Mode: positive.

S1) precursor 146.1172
146.117  29.8 C7H16NO2+ precursor
144.102  16.5
88.046  5.6
87.044  100.0 C4H7O2+ (loss of C3H9N)
86.097  6.0 C5H12N+ (loss of C2H4O2)
84.080  15.7 C5H10N+ (loss of C2H6O2)
84.045  6.5 C4H6NO+ (loss of C3H10O)
72.080  5.6 C4H10N+ (loss of C3H6O2)
70.065  2.2
60.082  2.6
Result: [M]+ of C7H16NO2; best candidate, uncertain: Acetylcholine, CC(=O)OCC[N+](C)(C)C. Confidence 0.57. Retention 15 s.
Possible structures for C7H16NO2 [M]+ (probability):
  Acetylcholine, CC(=O)OCC[N+](C)(C)C 0.57
  Deoxycarnitine, C[N+](C)(C)CCCC(=O)O 0.09
  other 0.34

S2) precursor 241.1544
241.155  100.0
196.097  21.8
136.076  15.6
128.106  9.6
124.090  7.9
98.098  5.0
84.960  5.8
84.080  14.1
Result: Composition C12H21N2O3+; not identified further. A better scan would help confirm this. Retention 23 s.

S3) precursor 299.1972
299.196  100.0 C15H27N2O4+ precursor
281.185  7.8 C15H25N2O3+ (loss of H2O)
179.156  7.3
169.170  16.3 C10H21N2+ (loss of C5H6O4)
162.127  6.2 C11H16N+ (loss of C4H11NO4)
152.144  33.5 C10H18N+ (loss of C5H9NO4)
150.127  27.2 C10H16N+ (loss of C5H11NO4)
138.128  30.7 C9H16N+ (loss of C6H11NO4)
136.061  31.9 C4H10NO4+ (loss of C11H17N)
121.065  7.7 C8H9O+ (loss of C7H18N2O3)
Result: Tentative composition C15H27N2O4+. A better scan would help confirm this. Confidence 0.61. Retention 24 s.

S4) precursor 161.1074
155.060  9.2
145.083  6.7
145.066  4.5
144.080  100.0 C10H10N+ (loss of NH3)
143.073  33.0 C10H9N+•
142.063  3.7
127.055  4.3
117.068  18.4
115.053  19.6 C9H7+ (loss of CH6N2)
91.054  3.5
Result: [M+H]+ of C10H12N2, probably Tryptamine, NCCc1c[nH]c2ccccc12. Class: Indoles and derivatives. Confidence 0.83. Retention 70 s.
Possible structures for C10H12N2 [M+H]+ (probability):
  Tryptamine, NCCc1c[nH]c2ccccc12 0.83
  other 0.17

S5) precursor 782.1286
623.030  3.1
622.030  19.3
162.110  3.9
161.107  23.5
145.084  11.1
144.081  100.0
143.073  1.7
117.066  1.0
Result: By mass alone: 161.107 C10H13N2+, 144.081 C10H10N+. Retention 71 s.

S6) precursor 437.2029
322.140  3.5
294.145  4.6
232.144  5.3 C13H18N3O+
224.075  15.9
223.071  98.6 C10H11N2O4+
213.087  4.6 C9H13N2O4+
196.079  10.0
195.076  100.0 C9H11N2O3+
166.050  3.3
116.070  13.7 C5H10NO2+
Result: Tentative composition C20H29N4O7+. Confidence 0.58. Retention 149 s.

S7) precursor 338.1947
175.086  41.7
172.076  23.5 C11H10NO+ (loss of C5H19NaO4)
169.097  64.1
147.112  37.7
141.101  60.5
130.086  32.5 C6H12NO2+
130.064  37.8 C9H8N+
129.103  27.0
120.081  100.0 C8H10N+
70.065  21.4 C4H8N+
Result: Tentative composition C16H29NNaO5+. Another ion of the same compound would help confirm this. Confidence 0.55. Retention 162 s.

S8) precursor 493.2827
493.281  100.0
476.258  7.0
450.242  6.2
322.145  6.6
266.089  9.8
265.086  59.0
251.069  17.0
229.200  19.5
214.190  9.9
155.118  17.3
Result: Composition C28H37N4O4+; not identified further. Retention 178 s.

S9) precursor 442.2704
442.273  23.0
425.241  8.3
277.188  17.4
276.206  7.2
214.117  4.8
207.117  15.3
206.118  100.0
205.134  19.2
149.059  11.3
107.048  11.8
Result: Tentative composition C25H36N3O4+. A better scan would help confirm this. Retention 185 s.

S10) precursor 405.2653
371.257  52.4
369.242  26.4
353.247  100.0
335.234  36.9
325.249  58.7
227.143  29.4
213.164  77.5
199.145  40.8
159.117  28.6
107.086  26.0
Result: Composition C24H37O5+; not identified further. Retention 266 s.

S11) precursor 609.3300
485.242  4.2 C30H33N2O4+ (loss of C3H12N2O3)
484.246  10.8 C31H34NO4+ (loss of C2H11N3O3)
317.151  5.0
304.173  7.1
303.172  26.5 C20H21N3+•
287.141  4.0
182.081  5.1 C9H12NO3+
181.104  11.5
180.102  100.0 C10H14NO2+
124.076  4.7 C7H10NO+
Result: Likely formula C33H44N4O7 ([M+H]+, ion C33H45N4O7+). Class: Tetrapyrroles and derivatives. Confidence 0.87. Retention 271 s.
Possible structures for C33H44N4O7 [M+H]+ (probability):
  CCC1=C(C)C(Cc2[nH]c(Cc3[nH]c(CC4NC(=O)C(C)=C4CCO)c(C)c3CCC(=O)O)c(CCC(=O)O)c2C)NC1=O 0.30
  CC=C1C(=O)NC(Cc2[nH]c(Cc3[nH]c(=CC4NC(=O)C(C)C4CC)c(=CO)c3CCC(=O)O)c(CCC(=O)O)c2C)C1C 0.04
  CCC1C(=O)NC(Cc2[nH]c(Cc3[nH]c(C=C4NC(=O)C(C)C4CC)c(C)c3CCC(=O)O)c(CCC(=O)O)c2C)C1=CO 0.04
  other 0.62

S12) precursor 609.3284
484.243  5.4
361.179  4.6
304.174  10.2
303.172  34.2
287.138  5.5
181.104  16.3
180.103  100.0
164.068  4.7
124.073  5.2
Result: Likely formula C33H44N4O7 ([M+H]+, ion C33H45N4O7+). Retention 273 s.

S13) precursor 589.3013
589.298  21.0 C33H41N4O6+ precursor
466.230  25.5
465.224  73.6 C26H31N3O5+•
464.219  100.0 C31H30NO3+ (loss of C2H11N3O3)
447.216  12.7 C28H31O5+ (loss of C5H10N4O)
421.240  15.3 C30H31NO+•
406.209  10.7 C21H30N2O6+•
392.192  12.0 C20H28N2O6+•
348.209  19.9
346.192  14.4 C24H26O2+•
Result: Likely formula C33H40N4O6 ([M+H]+, ion C33H41N4O6+). Class: Tetrapyrroles and derivatives. Confidence 0.86. Retention 274 s.
Possible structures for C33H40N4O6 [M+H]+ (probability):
  CC=C1C(=CC2=NC(=Cc3[nH]c(CC4NC(=O)C(CC)=C4C)c(C)c3CCC(=O)O)C(CCC(=O)O)=C2C)NC(=O)C1C (in silico) 0.13
  other 0.87

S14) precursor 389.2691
371.257  37.2 C24H35O3+ (loss of H2O)
354.249  34.7
353.249  85.4
335.236  100.0 C24H31O+ (loss of 3 H2O)
317.224  38.3
235.148  32.8
227.144  52.9
197.132  37.4 C15H17+ (loss of C9H20O4)
185.131  32.9
175.111  32.0 C12H15O+
Result: Composition C24H37O4+; not identified further. Class: Steroids and steroid derivatives. A better scan would help confirm this. Confidence 0.98. Retention 293 s.
Possible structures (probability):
  3-Dehydrocholic acid, CC(CCC(=O)O)C1CCC2C3C(O)CC4CC(=O)CCC4(C)C3CC(O)C12C as [M+H-H2O]+ 0.13
  3,12-Diketocholanic acid, CC(CCC(=O)O)C1CCC2C3CCC4CC(=O)CCC4(C)C3CC(=O)C12C as [M+H]+ 0.06
  CC(CCC(=O)O)C1CCC2C3C(O)CC4(O)CC(O)CCC4(C)C3CC(O)C12C as [M+H-2H2O]+ 0.04
  CC(CCC(=O)O)C1CCC2C3C(O)C(O)C4CC(O)CCC4(C)C3CC(O)C12C as [M+H-2H2O]+ 0.04
  1beta-Hydroxycholic acid, CC(CCC(=O)O)C1CCC2C3C(O)CC4CC(O)CC(O)C4(C)C3CC(O)C12C as [M+H-2H2O]+ 0.03
  other 0.70

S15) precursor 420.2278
297.146  2.8
296.149  26.4
295.144  100.0 C18H19N2O2+ (loss of C7H11NO)
291.166  4.0
280.128  3.4
277.126  3.4
180.101  14.1 C10H14NO2+
166.086  36.8 C9H12NO2+
130.065  15.7 C9H8N+
124.076  3.6
Result: Tentative composition C25H30N3O3+. Confidence 0.61. Retention 301 s.

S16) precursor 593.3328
469.238  4.6
468.250  10.5
344.174  17.1 C22H22N3O+
343.164  18.5 C19H23N2O4+
304.173  12.5
303.170  75.1 C17H23N2O3+
181.105  10.2
180.102  100.0 C10H14NO2+
166.088  5.8
164.071  10.7 C9H10NO2+
Result: [M+H]+ of C33H44N4O6; best candidate, uncertain: Urobilinogen, CCC1=C(C)C(Cc2[nH]c(Cc3[nH]c(CC4NC(=O)C(C)=C4CC)c(C)c3CCC(=O)O)c(CCC(=O)O)c2C)NC1=O. Class: Tetrapyrroles and derivatives. Confidence 0.64. Retention 316 s.
Possible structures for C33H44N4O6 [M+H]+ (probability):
  Urobilinogen, CCC1=C(C)C(Cc2[nH]c(Cc3[nH]c(CC4NC(=O)C(C)=C4CC)c(C)c3CCC(=O)O)c(CCC(=O)O)c2C)NC1=O 0.64
  CCC1=C(C)C(Cc2[nH]c(Cc3[nH]c(CC4NC(=O)C(CC)=C4C)c(C)c3CCC(=O)O)c(CCC(=O)O)c2C)NC1=O 0.06
  other 0.30

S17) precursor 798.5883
605.898  15.7
605.396  22.3
413.267  100.0 C26H37O4+
410.258  14.3 C30H34O+•
392.288  16.7
391.284  59.8 C24H39O4+
374.277  14.2
373.274  52.8 C24H37O3+
355.263  26.3 C24H35O2+
309.258  11.9 C23H33+
Result: Tentative composition C48H80NO8+. Another ion of the same compound would help confirm this. Confidence 0.88. Retention 340 s.

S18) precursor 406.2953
372.260  15.4
371.257  50.9 C24H35O3+ (loss of H2O + NH3)
353.247  27.4 C24H33O2+ (loss of 2 H2O + NH3)
335.238  14.6
326.254  23.9
325.254  100.0
307.242  15.4 C23H31+ (loss of CH9NO4)
199.148  12.4 C15H19+
147.116  47.6 C11H15+
145.100  14.5 C11H13+
Result: Likely formula C24H36O4 ([M+NH4]+, ion C24H40NO4+). Class: Steroids and steroid derivatives. Confidence 0.96. Retention 345 s.
Possible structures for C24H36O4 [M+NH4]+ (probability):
  3,12-Diketocholanic acid, CC(CCC(=O)O)C1CCC2C3CCC4CC(=O)CCC4(C)C3CC(=O)C12C 0.45
  3,7-Diketocholanic acid, CC(CCC(=O)O)C1CCC2C3C(=O)CC4CC(=O)CCC4(C)C3CCC12C 0.07
  other 0.48

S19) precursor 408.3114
373.273  22.4 C24H37O3+ (loss of H2O + NH3)
357.274  19.5
356.265  26.3
355.262  100.0 C24H35O2+ (loss of 2 H2O + NH3)
338.255  21.3
337.254  70.1
319.243  10.6
213.163  18.2 C16H21+ (loss of C8H21NO4)
161.133  9.1 C12H17+
107.086  11.3 C8H11+
Result: [M+NH4]+ of C24H38O4; a weak lead is 7alpha-hydroxy-3-oxo-5beta-cholan-24-oate, CC(CCC(=O)O)C1CCC2C3C(O)CC4CC(=O)CCC4(C)C3CCC12C or something close to it. Class: Steroids and steroid derivatives. A better scan would help confirm this. Confidence 0.63. Retention 362 s.
Possible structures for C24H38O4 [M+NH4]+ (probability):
  Apocholic acid, CC(CCC(=O)O)C1CCC2=C3CCC4CC(O)CCC4(C)C3CC(O)C21C 0.30
  7alpha-hydroxy-3-oxo-5beta-cholan-24-oate, CC(CCC(=O)O)C1CCC2C3C(O)CC4CC(=O)CCC4(C)C3CCC12C 0.10
  other 0.60

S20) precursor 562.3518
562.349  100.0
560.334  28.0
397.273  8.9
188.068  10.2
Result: Composition C33H49NNaO5+; not identified further. Retention 378 s.

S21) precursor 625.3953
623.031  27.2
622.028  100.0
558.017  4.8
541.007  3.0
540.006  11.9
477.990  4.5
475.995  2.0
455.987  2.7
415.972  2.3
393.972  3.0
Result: Tentative composition C34H57O10+. This spectrum alone may not be enough to confirm it. Much of the strong signal is not assigned to this ion. Retention 403 s.

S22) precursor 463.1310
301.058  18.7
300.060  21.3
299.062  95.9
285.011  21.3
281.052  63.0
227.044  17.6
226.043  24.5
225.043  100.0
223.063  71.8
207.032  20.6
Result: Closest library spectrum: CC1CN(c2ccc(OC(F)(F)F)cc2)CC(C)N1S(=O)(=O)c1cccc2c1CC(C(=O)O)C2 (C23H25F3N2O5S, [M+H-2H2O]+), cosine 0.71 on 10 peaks; too weak to name it. Retention 465 s.

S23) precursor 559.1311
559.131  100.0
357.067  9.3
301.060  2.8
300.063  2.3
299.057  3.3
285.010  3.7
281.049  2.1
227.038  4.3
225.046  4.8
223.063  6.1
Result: Likely siloxane background ion. A better scan would help confirm this. Confidence 0.93. Retention 506 s.

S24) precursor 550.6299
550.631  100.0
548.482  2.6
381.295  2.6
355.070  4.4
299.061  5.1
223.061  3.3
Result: Likely siloxane background ion. Confidence 0.95. Retention 518 s.

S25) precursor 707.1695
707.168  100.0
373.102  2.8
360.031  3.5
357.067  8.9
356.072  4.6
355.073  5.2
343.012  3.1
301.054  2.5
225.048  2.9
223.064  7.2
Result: Likely siloxane background ion. A better scan would help confirm this. Confidence 0.93. Retention 567 s.

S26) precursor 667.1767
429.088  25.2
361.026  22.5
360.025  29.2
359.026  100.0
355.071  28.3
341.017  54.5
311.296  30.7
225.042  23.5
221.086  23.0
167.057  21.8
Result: Likely siloxane background ion. Confidence 0.95. Retention 569 s.

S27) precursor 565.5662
565.567  11.6 C36H73N2O2+ precursor
327.336  21.4 C20H43N2O+
311.314  22.3
310.310  88.8 C20H40NO+
309.326  12.0 C20H41N2+
300.311  4.6
299.306  20.8
283.283  17.8
282.279  100.0 C18H36NO+
281.294  12.8 C18H37N2+
Result: Likely N-[2-(hexadecanoylamino)ethyl]octadecanamide, CCCCCCCCCCCCCCCCCC(=O)NCCNC(=O)CCCCCCCCCCCCCCC or a close isomer (C36H72N2O2, [M+H]+). Class: Fatty Acyls. Confidence 0.73. Retention 580 s.
Possible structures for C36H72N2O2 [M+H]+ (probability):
  N-[2-(hexadecanoylamino)ethyl]octadecanamide, CCCCCCCCCCCCCCCCCC(=O)NCCNC(=O)CCCCCCCCCCCCCCC 0.73
  other 0.27

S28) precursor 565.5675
565.567  6.9 C36H73N2O2+ precursor
328.340  5.0
327.337  23.8 C20H43N2O+
311.314  21.8
310.311  98.3 C20H40NO+
309.326  16.4 C20H41N2+
299.306  27.0 C18H39N2O+
283.283  24.6
282.279  100.0 C18H36NO+
281.295  17.2 C18H37N2+
Result: Likely N-[2-(hexadecanoylamino)ethyl]octadecanamide, CCCCCCCCCCCCCCCCCC(=O)NCCNC(=O)CCCCCCCCCCCCCCC or a close isomer (C36H72N2O2, [M+H]+). Class: Fatty Acyls. Confidence 0.73. Retention 581 s.
Possible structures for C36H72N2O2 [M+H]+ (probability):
  N-[2-(hexadecanoylamino)ethyl]octadecanamide, CCCCCCCCCCCCCCCCCC(=O)NCCNC(=O)CCCCCCCCCCCCCCC 0.73
  other 0.27

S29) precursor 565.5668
565.565  8.2 C36H73N2O2+ precursor
328.340  4.6
327.337  19.6 C20H43N2O+
311.314  21.3
310.311  100.0 C20H40NO+
309.326  16.9 C20H41N2+
299.306  22.4 C18H39N2O+
283.282  19.2
282.279  99.0 C18H36NO+
281.295  15.7 C18H37N2+
Result: Likely N-[2-(hexadecanoylamino)ethyl]octadecanamide, CCCCCCCCCCCCCCCCCC(=O)NCCNC(=O)CCCCCCCCCCCCCCC or a close isomer (C36H72N2O2, [M+H]+). Class: Fatty Acyls. Confidence 0.73. Retention 585 s.
Possible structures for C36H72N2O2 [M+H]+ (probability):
  N-[2-(hexadecanoylamino)ethyl]octadecanamide, CCCCCCCCCCCCCCCCCC(=O)NCCNC(=O)CCCCCCCCCCCCCCC 0.73
  other 0.27

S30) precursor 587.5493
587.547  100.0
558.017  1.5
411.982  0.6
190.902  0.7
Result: Composition C36H72N2NaO2+; not identified further. Another ion of the same compound would help confirm this. Retention 587 s.

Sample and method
Species: Acinonyx jubatus
Instrument: maXis
Study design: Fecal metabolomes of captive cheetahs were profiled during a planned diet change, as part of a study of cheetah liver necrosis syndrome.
Run details: treatment: diet transition phase 1; method: C18 UHPLC, maXis Q-TOF, positive mode; extract: 50% methanol; material: feces
Project: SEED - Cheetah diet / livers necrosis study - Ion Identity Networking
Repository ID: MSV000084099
